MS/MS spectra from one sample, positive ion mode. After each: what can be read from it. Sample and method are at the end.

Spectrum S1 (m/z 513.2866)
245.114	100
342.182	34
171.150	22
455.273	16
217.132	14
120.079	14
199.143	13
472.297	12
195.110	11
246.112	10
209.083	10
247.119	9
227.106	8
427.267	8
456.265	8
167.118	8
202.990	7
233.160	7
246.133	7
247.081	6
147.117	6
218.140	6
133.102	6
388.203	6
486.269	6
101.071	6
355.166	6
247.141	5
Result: By mass alone: 167.118 C9H15N2O+, 147.117 C11H15+, 101.071 C4H9N2O+. tR 3.6 min.

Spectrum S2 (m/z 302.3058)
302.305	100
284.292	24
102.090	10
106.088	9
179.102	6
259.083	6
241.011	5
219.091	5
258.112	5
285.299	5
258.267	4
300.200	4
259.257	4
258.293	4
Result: Ion formula probably C18H40NO2+. tR 5.5 min.

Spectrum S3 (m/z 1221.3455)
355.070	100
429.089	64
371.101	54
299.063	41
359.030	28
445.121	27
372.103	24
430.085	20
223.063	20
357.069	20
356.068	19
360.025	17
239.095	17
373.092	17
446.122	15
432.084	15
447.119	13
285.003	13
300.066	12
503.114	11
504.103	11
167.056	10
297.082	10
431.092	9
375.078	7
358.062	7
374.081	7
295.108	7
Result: Likely siloxane background ion. tR 8.0 min.

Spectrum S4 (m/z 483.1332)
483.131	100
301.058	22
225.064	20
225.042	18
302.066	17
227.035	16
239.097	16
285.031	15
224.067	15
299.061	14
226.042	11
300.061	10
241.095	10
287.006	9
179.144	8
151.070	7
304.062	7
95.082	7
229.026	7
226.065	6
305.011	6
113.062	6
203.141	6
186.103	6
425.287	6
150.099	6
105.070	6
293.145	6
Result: By mass alone: 105.070 C8H9+. tR 8.4 min.

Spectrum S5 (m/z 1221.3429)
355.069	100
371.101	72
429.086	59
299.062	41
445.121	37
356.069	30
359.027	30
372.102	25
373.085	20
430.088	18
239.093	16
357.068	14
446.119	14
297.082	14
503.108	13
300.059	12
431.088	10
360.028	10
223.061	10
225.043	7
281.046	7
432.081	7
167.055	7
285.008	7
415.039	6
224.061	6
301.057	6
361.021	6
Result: Likely siloxane background ion. tR 8.6 min.

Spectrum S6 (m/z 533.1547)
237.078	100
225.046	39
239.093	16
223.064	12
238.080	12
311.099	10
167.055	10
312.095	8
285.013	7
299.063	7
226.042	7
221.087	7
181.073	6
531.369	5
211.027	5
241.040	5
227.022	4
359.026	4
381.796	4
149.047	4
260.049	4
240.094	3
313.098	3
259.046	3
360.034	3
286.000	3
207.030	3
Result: Ranked ion formulas (unconfirmed): C20H29N4O11S+, score 0.08. tR 9.1 min.

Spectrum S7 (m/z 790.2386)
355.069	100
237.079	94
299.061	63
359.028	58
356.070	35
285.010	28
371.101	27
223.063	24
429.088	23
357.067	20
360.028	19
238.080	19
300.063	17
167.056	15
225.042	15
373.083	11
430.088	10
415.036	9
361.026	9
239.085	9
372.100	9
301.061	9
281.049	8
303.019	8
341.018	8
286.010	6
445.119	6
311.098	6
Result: Likely siloxane background ion. tR 9.7 min.

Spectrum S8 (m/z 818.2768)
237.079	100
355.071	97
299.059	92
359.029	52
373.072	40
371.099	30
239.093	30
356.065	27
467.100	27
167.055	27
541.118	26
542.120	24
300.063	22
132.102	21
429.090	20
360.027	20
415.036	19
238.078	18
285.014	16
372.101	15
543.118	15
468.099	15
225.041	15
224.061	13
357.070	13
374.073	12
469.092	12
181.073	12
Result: Likely siloxane background ion. tR 9.7 min.

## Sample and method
Mass spectrometer: maXis
Study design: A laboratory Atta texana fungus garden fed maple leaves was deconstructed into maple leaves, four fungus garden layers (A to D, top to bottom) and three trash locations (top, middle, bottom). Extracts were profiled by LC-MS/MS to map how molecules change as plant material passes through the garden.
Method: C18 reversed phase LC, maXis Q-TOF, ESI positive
Run type: blank
Project: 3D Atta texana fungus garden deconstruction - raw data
Tags: Atta texana, Fungus-growing Atta texana
